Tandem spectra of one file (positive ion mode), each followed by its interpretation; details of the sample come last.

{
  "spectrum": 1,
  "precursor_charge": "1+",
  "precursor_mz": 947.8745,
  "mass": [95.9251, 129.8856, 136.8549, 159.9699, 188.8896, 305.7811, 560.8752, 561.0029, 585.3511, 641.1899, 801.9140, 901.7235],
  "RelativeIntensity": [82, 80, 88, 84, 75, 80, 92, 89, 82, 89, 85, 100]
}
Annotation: Ion formula probably C59H115N2O6+. This ion alone may not settle the call. Retention 29.8 min.

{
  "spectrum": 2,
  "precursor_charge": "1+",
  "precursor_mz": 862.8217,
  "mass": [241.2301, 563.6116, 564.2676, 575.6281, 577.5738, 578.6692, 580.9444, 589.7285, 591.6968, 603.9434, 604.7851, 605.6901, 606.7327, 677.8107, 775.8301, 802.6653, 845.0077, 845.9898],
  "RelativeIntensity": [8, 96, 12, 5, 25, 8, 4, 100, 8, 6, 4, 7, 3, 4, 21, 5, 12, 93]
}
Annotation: Ion formula probably C55H108NO5+. This scan alone may not settle the call. Retention 29.3 min.

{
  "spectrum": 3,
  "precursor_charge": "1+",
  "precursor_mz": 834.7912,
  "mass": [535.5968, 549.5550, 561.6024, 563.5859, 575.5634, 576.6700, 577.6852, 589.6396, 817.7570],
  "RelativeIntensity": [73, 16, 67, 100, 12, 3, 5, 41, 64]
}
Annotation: Ion formula probably C53H104NO5+. Retention 28.7 min.

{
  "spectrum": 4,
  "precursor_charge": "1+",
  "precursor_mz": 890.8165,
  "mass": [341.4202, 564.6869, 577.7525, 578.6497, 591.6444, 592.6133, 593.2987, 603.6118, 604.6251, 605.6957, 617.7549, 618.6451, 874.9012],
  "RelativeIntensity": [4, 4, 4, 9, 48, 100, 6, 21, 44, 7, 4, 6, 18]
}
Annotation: Composition C56H108NO6+; not identified further. This scan alone may not settle the call. Retention 28.6 min.

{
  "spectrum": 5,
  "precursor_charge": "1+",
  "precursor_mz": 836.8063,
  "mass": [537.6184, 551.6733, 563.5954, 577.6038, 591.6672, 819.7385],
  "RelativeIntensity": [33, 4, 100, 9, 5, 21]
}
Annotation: Ion formula probably C53H106NO5+. This scan alone may not settle the call. Retention 29.4 min.

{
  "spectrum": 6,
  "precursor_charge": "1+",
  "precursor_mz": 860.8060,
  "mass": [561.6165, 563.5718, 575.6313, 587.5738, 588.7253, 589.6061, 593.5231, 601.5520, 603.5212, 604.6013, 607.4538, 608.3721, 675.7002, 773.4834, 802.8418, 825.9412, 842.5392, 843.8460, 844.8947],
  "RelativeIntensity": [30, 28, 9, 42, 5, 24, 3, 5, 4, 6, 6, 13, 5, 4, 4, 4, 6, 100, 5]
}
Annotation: Ion formula probably C55H106NO5+. Retention 28.8 min.

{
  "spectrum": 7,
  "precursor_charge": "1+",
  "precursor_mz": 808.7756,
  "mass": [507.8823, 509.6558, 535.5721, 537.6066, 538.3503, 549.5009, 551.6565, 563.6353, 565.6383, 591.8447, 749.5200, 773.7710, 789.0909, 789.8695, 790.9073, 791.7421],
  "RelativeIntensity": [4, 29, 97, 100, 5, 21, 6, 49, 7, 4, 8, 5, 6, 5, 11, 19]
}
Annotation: Ion formula probably C51H102NO5+. This scan alone may not settle the call. Retention 28.9 min.

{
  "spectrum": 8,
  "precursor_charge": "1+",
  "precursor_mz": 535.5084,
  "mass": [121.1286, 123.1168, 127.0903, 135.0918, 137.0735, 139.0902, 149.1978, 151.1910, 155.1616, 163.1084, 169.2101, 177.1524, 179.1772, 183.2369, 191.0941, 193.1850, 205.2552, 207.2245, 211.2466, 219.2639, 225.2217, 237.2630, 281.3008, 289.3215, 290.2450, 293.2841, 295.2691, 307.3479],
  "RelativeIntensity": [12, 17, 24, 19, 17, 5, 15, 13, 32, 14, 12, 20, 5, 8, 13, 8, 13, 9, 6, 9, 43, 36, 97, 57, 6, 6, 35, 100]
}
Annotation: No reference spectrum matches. No formula scored well. By mass alone: 163.1084 C6H15N2O3+, 135.0918 C8H11N2+, 123.1168 C9H15+. Retention 28.8 min.

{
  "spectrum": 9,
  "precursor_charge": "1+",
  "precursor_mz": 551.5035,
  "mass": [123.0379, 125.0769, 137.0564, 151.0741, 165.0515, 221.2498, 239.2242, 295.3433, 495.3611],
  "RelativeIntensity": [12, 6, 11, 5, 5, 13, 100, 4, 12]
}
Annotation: Composition C35H67O4+; not identified further. This scan alone may not settle the call. Retention 29.3 min.

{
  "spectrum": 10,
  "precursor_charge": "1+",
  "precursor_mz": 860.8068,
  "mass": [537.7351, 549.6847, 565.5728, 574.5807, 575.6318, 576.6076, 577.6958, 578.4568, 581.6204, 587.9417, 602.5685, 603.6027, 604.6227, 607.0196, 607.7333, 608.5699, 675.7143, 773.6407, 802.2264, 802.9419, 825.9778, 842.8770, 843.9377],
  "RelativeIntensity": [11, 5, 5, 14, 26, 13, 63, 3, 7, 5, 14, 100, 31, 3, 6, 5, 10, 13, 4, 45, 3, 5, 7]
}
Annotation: Ion formula probably C55H106NO5+. This scan alone may not settle the call. Retention 29.2 min.

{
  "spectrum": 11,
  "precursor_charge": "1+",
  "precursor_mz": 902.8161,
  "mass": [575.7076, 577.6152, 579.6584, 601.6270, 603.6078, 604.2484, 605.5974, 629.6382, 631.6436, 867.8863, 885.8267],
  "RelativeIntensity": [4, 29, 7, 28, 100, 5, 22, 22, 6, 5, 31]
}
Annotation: Composition C57H108NO6+; not identified further. Likely class: Glycerolipids. This scan alone may not settle the call. (p = 0.97). Retention 28.6 min.

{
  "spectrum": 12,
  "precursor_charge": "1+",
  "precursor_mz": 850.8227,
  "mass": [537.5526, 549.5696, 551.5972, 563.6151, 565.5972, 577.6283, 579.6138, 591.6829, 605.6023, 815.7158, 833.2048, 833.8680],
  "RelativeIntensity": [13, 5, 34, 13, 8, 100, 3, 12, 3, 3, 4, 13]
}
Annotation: Ion formula probably C54H108NO5+. (p = 0.66). Retention 29.9 min.

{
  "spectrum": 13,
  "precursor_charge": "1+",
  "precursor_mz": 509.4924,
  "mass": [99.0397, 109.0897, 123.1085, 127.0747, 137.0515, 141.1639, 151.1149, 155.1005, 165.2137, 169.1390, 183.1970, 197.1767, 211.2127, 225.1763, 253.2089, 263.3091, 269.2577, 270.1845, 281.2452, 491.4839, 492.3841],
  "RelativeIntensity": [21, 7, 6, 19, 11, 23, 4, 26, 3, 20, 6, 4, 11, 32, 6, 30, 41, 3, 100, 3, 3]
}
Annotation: Ion formula probably C33H65O3+. This scan alone may not settle the call. Much of the strong signal is not assigned to this ion. Retention 28.8 min.

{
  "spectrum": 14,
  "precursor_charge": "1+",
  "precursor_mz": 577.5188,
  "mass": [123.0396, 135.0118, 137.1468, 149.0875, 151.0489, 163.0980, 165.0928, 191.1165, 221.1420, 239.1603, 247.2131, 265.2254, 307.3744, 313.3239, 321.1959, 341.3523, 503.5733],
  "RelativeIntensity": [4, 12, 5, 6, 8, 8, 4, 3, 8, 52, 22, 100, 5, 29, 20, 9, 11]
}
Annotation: Composition C37H69O4+; not identified further. This scan alone may not settle the call. Much of the strong signal is not assigned to this ion. Retention 29.6 min.

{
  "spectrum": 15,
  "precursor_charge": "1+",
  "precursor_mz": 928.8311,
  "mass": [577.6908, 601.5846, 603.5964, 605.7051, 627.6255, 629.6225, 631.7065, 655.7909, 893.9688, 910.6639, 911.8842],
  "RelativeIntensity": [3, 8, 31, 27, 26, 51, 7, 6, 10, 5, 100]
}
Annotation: Ion formula probably C59H110NO6+. Retention 28.6 min.

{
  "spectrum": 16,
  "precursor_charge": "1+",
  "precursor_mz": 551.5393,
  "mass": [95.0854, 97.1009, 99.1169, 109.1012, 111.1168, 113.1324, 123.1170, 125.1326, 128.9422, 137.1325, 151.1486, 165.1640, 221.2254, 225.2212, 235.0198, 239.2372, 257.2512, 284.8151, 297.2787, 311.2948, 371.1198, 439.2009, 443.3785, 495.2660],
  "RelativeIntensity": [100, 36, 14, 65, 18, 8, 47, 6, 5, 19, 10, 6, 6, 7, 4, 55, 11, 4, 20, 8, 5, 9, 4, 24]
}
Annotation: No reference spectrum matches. Tentative formulas, best first: C36H71O3+, score 0.81. The first would be C36H70O3 as [M+H]+. If C36H71O3+: fragments: 109.1012 C8H13+, 95.0854 C7H11+. Retention 29.9 min.

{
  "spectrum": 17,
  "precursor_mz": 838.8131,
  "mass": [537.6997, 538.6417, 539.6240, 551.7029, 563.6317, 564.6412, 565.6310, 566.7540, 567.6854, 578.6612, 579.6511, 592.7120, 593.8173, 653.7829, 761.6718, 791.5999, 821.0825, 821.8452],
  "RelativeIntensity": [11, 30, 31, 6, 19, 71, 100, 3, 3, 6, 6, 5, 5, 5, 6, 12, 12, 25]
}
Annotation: Ion formula probably C53H106NO5+. The selected precursor is its M+2 isotope peak. Retention 29.5 min.

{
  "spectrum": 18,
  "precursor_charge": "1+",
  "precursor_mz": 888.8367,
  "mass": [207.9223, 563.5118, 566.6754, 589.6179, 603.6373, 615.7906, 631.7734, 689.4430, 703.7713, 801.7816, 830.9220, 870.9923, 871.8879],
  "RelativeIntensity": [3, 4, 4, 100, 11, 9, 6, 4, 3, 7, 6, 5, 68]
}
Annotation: Ion formula probably C57H110NO5+. (p = 0.59). Retention 29.4 min.

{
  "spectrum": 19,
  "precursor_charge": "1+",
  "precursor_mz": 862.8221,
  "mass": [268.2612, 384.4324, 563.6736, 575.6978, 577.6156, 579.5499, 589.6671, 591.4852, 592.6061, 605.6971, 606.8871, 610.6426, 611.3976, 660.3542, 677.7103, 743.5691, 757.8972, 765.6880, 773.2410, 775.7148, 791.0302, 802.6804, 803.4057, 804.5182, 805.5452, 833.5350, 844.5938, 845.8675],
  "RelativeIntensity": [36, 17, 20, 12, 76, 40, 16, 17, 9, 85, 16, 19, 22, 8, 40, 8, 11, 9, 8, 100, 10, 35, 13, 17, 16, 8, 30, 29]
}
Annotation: Peaks explained: 605.6971 C43H89+, 589.6671 C42H85+. Ion formula probably C55H108NO5+. Retention 30.1 min.

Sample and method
Organism or sample type: Homo sapiens
MS platform: LTQ Orbitrap Velos
Method: positive ion mode lipidomics, LC-MS/MS
Genotype: ZIKV NS4B expression
Material: cultured cells (lipid extract)
Strain: HEK293T cell line
Title: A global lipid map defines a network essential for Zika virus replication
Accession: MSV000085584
